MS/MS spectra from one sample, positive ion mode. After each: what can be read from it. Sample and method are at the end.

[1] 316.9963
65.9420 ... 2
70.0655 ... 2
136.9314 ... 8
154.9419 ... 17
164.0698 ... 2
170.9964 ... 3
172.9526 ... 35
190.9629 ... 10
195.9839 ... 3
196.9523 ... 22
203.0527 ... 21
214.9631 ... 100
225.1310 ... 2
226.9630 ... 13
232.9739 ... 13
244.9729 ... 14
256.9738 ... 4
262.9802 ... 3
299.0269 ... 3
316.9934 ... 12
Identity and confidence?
Likely inorganic or metal-containing ion. Confidence 0.80. Elutes at 24 s.

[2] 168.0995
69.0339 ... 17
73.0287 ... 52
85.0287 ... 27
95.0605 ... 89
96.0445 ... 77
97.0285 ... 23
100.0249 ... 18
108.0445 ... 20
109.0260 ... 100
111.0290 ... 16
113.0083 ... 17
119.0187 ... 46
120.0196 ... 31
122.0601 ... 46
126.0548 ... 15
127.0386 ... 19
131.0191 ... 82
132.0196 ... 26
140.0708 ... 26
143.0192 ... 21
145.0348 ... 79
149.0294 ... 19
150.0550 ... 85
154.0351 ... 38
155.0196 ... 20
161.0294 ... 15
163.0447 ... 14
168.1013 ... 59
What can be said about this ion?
Tentative composition C9H14NO2+. Elutes at 19 s.

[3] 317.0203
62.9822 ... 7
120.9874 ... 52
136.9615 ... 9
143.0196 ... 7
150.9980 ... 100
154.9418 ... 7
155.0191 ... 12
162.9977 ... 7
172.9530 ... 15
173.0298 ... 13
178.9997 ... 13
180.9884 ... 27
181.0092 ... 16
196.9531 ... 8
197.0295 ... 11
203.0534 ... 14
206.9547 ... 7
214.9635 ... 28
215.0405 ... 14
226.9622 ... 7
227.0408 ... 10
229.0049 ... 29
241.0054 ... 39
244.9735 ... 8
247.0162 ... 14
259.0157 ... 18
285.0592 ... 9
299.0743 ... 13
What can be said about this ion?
Likely metal adduct ion. A better scan would help confirm this. Confidence 0.77. Elutes at 17 s.

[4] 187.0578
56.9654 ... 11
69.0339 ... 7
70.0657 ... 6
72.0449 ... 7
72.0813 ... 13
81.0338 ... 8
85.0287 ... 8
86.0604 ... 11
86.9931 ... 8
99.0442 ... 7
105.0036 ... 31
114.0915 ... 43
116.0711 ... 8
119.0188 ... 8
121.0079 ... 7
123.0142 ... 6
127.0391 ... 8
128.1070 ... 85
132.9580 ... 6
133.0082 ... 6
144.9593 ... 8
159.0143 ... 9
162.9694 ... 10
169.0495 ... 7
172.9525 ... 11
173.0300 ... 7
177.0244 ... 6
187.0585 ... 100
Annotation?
Tentative composition C6H12NaO5+. The call may need more than this one scan. Much of the strong signal is not assigned to this ion. Elutes at 22 s.

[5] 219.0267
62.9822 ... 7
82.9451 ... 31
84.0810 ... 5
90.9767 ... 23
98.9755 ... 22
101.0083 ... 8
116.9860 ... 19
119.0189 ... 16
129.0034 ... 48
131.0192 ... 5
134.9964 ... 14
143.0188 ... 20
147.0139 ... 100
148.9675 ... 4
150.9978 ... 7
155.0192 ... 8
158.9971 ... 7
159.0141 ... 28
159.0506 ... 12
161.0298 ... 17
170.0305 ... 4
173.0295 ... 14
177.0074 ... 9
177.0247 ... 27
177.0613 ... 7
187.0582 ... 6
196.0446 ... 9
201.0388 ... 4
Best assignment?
Tentative composition C9H8NaO5+. Another ion of the same compound would help confirm this. Much of the strong signal is not assigned to this ion. Elutes at 16 s.

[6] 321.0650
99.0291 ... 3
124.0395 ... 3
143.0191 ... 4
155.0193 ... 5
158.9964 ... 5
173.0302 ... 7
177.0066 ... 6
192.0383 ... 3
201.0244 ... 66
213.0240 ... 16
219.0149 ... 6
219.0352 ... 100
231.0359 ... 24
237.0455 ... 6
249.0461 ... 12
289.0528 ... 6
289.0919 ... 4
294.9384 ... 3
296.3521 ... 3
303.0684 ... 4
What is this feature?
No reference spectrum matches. Tentative formulas, best first: C13H13N4O4S+ (score 0.18, explains 68%). Elutes at 23 s.

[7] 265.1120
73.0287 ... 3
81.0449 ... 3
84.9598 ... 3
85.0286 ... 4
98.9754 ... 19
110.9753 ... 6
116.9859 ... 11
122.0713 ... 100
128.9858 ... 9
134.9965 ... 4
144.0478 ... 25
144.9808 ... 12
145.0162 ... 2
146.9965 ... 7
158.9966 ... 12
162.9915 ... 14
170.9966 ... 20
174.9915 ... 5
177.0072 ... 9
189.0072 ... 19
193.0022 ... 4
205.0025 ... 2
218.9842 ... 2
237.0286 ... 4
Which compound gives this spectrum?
The ion is C12H17N4OS+. Likely class: Diazines. A better scan would help confirm this. Confidence 0.98. Elutes at 15 s.
Assigned peaks: 144.0478 C6H10NOS+ loss of C6H7N3; 122.0713 C6H8N3+ loss of C6H9NOS

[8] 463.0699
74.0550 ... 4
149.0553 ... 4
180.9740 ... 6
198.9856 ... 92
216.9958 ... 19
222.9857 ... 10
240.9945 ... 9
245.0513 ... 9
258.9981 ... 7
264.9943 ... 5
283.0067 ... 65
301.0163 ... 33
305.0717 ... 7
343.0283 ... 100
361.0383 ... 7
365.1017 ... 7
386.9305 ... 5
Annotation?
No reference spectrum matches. No confident formula. Losses from the precursor: C6H10O5 to 301.0163, C6H12O6 to 283.0067. Elutes at 21 s.

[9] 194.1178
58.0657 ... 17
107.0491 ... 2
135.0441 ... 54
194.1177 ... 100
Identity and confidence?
C11H16NO2+; most likely C11H16NO2 as [M]+. No structure assigned. Confidence 0.88. Elutes at 3 s.
Assigned peaks: 194.1177 C11H16NO2+ (precursor); 135.0441 C8H7O2+ loss of C3H9N; 58.0657 C3H8N+ loss of C8H8O2
Structure candidates for C11H16NO2 [M]+, most likely first: (4-carboxyphenyl)methyl-trimethylazanium, C[N+](C)(C)Cc1ccc(C(=O)O)cc1 52%; (3-carboxyphenyl)methyl-trimethylazanium, C[N+](C)(C)Cc1cccc(C(=O)O)c1 6%; not listed 42%

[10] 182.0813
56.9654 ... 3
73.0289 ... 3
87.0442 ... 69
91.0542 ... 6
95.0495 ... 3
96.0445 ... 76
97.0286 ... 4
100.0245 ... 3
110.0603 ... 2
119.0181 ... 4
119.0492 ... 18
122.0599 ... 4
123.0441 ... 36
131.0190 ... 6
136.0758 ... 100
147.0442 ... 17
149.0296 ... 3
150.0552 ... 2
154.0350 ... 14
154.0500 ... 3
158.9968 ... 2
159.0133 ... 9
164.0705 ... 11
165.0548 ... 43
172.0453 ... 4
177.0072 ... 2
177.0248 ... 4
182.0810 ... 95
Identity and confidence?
[M+H]+ of C9H11NO3, probably Tyrosine, NC(Cc1ccc(O)cc1)C(=O)O. Confidence 0.89. Elutes at 23 s.
Assigned peaks: 182.0810 C9H12NO3+ (precursor); 165.0548 C9H9O3+ loss of NH3; 164.0705 C9H10NO2+ loss of H2O; 147.0442 C9H7O2+ loss of H2O + NH3; 136.0758 C8H10NO+ tyrosine immonium; 123.0441 C7H7O2+ loss of C2H5NO; 119.0492 C8H7O+ loss of CH5NO2; 96.0445 C5H6NO+ loss of C4H6O2; 91.0542 C7H7+ benzyl/tropylium; 87.0442 C4H7O2+ loss of C5H5NO
Structure candidates for C9H11NO3 [M+H]+, most likely first: Tyrosine, NC(Cc1ccc(O)cc1)C(=O)O 89%; not listed 11%

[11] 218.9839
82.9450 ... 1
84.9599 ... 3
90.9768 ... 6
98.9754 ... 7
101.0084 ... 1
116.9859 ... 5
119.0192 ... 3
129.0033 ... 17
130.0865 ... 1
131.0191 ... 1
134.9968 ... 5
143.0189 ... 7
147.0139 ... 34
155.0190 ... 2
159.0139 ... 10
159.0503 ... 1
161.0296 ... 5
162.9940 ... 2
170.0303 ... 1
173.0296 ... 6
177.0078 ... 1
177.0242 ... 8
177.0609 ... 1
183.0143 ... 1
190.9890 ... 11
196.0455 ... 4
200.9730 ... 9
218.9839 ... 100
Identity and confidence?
Likely inorganic or metal-containing ion. A better scan would help confirm this. Confidence 0.78. Elutes at 15 s.

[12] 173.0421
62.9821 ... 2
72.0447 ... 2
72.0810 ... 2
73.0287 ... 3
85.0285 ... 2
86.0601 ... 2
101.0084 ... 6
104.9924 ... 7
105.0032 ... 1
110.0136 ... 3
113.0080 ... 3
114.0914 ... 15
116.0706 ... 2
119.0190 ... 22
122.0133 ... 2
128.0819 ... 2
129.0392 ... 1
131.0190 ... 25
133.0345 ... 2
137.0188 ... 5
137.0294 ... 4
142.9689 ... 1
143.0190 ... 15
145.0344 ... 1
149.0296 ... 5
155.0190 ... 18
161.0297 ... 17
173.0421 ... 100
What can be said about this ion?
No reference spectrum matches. No confident formula. Low-mass fragments fit 73.0287 C3H5O2+. Elutes at 16 s.

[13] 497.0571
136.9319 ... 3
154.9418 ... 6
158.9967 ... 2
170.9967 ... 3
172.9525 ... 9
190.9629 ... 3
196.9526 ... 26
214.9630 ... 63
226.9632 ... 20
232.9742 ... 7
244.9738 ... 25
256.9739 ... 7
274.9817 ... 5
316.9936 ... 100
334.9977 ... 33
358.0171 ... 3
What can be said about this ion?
Likely inorganic or metal-containing ion. Confidence 0.80. Elutes at 20 s.

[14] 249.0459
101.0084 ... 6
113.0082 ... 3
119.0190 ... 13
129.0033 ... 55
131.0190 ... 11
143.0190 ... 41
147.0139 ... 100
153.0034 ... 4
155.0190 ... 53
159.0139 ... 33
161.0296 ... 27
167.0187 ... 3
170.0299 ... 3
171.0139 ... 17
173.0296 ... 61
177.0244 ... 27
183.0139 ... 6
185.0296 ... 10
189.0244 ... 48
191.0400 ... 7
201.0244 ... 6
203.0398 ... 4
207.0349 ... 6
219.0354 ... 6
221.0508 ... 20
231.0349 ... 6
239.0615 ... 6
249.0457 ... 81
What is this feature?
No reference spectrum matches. No confident formula. Losses from the precursor: CO to 221.0508, C2H4O2 to 189.0244. Elutes at 18 s.

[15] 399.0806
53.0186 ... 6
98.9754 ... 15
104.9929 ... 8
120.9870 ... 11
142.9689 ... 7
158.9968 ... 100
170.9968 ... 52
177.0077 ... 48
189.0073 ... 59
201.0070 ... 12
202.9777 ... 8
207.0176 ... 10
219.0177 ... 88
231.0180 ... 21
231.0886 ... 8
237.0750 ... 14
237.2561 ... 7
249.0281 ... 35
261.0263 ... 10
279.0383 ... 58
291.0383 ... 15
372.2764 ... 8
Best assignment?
Likely metal adduct ion. Confidence 0.83. Elutes at 16 s.

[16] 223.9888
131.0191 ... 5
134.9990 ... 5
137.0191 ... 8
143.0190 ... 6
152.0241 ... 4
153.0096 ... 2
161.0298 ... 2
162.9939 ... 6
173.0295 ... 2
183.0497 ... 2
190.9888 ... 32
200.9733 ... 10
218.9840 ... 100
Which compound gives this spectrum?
Likely metal adduct ion. Confidence 0.58. Elutes at 15 s.

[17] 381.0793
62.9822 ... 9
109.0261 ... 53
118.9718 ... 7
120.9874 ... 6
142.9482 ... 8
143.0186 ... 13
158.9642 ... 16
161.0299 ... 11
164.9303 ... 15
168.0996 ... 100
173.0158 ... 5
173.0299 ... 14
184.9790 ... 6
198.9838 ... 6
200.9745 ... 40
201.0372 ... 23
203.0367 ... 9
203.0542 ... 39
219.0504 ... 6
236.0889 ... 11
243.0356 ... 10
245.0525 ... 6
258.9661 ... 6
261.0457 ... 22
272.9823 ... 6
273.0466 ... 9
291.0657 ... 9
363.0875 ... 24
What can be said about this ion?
Likely inorganic or metal-containing ion. A better scan would help confirm this. Confidence 0.74. Elutes at 17 s.

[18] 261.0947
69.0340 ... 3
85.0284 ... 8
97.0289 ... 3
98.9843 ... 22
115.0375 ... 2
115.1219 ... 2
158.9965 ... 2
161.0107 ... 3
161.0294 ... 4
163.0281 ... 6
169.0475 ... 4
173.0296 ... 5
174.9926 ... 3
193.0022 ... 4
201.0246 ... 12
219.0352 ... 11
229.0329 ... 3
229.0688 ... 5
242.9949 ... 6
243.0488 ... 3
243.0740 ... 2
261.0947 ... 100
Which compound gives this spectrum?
Tentative composition C9H18NaO7+. The call may need more than this one scan. Elutes at 22 s.

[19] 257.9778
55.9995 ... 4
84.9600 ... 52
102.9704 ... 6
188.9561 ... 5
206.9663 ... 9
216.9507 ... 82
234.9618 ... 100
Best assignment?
Likely inorganic or metal-containing ion. Confidence 0.80. Elutes at 14 s.

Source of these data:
Organism or sample type: Homo sapiens
Acquired on: Q Exactive
Study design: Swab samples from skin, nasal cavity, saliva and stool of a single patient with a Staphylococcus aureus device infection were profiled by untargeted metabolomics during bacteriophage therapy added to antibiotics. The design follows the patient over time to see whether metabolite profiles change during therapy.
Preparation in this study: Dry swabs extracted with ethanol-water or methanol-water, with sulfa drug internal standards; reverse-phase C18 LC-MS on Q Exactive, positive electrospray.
Sample metadata: method: C18 reverse phase, positive ESI, Q Exactive; extract: ethanol-water (9:1); clinical group: Staphylococcus aureus device infection; time: day 11; material: feces swab; treatment: bacteriophage therapy with antibiotics
Study: Bacteriophage
Repository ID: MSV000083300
